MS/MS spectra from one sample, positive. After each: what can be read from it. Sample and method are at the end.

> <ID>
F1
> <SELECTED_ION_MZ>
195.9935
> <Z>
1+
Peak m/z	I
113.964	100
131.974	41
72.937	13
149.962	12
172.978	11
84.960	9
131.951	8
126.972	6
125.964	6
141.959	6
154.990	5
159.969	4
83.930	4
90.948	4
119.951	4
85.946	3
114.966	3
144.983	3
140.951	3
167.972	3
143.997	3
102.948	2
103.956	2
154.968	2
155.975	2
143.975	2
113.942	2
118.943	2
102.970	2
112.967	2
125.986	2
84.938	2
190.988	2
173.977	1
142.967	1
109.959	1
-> Likely inorganic or metal-containing ion. Estimated probability 0.80. RT = 7.8 min

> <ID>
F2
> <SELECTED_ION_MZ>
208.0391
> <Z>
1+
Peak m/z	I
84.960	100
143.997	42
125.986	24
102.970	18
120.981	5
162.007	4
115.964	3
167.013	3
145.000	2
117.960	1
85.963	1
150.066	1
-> Reads as calcium adduct ion (CaC7H10N3O2+). Estimated probability 0.80. RT = 7.8 min

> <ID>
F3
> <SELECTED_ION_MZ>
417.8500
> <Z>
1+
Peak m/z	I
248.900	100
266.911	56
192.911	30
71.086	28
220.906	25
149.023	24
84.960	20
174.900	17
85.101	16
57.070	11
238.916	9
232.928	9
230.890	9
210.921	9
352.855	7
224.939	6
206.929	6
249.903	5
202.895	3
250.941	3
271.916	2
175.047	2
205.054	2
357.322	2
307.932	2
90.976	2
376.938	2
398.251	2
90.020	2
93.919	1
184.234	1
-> Likely inorganic or metal-containing ion. Estimated probability 0.80. RT = 7.8 min

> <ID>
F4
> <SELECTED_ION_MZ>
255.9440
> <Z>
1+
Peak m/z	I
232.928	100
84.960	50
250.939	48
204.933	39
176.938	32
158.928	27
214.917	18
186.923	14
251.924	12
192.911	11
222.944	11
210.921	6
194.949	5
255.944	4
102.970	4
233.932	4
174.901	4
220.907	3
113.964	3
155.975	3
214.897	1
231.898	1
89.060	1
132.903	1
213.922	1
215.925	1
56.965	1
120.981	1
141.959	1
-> Likely inorganic or metal-containing ion. Estimated probability 0.80. RT = 7.8 min

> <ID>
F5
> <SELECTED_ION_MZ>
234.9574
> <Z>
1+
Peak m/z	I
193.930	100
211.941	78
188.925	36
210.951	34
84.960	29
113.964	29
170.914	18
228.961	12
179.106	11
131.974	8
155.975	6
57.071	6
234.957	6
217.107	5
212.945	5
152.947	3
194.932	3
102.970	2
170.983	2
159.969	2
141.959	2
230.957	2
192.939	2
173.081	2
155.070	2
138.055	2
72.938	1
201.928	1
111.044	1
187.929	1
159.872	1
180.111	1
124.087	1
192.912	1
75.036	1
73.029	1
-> Likely inorganic or metal-containing ion. Estimated probability 0.80. RT = 7.8 min

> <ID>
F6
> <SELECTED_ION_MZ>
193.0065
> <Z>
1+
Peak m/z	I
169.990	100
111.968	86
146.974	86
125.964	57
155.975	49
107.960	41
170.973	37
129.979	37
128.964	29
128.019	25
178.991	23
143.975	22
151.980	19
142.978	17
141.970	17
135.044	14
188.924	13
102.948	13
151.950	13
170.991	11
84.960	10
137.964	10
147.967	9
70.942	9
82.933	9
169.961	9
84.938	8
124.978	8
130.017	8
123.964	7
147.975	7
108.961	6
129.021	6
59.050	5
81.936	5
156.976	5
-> Likely inorganic or metal-containing ion. Estimated probability 0.80. RT = 7.8 min

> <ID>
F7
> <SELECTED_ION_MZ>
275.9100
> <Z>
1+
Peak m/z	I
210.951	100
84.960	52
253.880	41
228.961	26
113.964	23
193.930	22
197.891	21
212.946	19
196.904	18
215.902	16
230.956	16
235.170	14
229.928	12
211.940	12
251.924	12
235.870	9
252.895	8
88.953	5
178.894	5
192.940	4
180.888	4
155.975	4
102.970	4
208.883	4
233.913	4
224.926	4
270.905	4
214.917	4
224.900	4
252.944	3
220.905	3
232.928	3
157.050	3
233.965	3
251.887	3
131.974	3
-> Likely inorganic or metal-containing ion. Estimated probability 0.80. RT = 7.8 min

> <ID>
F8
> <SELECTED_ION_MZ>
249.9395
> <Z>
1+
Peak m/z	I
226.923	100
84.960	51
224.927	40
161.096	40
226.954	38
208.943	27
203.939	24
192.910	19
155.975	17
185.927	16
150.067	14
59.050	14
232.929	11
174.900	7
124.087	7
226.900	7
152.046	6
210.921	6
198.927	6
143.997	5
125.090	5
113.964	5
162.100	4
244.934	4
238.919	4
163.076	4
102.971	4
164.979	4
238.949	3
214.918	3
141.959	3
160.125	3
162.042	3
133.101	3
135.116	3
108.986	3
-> Likely inorganic or metal-containing ion. Estimated probability 0.80. RT = 7.8 min

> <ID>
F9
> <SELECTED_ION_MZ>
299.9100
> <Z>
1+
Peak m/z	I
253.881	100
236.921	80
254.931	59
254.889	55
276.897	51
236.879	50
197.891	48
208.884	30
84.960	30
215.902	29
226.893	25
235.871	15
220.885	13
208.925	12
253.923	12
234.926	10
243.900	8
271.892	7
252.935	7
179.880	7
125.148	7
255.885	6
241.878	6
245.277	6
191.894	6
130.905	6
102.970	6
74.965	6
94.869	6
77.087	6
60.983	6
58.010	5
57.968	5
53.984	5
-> Likely inorganic or metal-containing ion. Estimated probability 0.80. RT = 7.8 min

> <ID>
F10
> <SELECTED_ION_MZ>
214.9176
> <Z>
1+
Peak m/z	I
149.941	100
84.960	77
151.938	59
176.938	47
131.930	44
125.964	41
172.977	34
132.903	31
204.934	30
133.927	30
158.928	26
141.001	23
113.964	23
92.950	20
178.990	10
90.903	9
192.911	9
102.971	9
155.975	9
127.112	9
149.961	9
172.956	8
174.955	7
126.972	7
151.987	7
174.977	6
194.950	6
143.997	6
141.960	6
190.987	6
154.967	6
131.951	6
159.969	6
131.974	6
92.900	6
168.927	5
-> Likely inorganic or metal-containing ion. Estimated probability 0.80. RT = 7.8 min

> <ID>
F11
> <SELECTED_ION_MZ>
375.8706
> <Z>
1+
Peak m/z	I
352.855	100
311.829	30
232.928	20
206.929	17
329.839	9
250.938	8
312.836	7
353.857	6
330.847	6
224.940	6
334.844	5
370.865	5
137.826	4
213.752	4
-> Likely inorganic or metal-containing ion. Estimated probability 0.80. RT = 7.8 min

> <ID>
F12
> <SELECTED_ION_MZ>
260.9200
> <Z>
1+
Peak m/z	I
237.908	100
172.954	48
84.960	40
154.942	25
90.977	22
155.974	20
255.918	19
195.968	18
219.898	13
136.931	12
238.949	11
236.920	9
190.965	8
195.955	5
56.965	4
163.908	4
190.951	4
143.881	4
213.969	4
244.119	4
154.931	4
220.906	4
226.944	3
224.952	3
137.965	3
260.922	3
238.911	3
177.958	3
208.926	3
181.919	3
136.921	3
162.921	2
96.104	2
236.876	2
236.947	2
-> Likely inorganic or metal-containing ion. Estimated probability 0.80. RT = 7.8 min

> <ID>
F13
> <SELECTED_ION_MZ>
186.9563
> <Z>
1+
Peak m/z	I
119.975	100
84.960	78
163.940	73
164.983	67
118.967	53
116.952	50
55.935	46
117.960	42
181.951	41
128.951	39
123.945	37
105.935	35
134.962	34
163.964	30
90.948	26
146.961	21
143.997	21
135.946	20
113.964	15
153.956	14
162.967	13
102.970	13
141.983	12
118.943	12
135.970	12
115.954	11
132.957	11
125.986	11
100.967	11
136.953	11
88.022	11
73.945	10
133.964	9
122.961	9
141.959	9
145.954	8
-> Likely inorganic or metal-containing ion. Estimated probability 0.80. RT = 7.9 min

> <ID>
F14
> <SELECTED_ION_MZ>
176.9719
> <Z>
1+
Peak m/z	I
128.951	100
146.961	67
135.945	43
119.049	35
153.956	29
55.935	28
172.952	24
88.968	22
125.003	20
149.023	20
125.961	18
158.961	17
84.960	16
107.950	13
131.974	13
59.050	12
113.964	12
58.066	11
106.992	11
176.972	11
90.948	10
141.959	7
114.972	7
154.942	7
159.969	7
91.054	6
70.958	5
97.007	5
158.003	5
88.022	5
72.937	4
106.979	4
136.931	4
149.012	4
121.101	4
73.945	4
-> Likely inorganic or metal-containing ion. Estimated probability 0.80. RT = 7.9 min

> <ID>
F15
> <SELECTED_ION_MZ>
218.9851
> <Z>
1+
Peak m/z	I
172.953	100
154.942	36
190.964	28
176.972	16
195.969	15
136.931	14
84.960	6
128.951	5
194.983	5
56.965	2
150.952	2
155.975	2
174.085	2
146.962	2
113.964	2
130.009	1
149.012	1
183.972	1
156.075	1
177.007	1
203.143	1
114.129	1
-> Likely inorganic or metal-containing ion. Estimated probability 0.80. RT = 7.9 min

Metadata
Source: Rattus norvegicus
MS platform: Q Exactive
Sample: material: feces
Project: ONR RatStudy
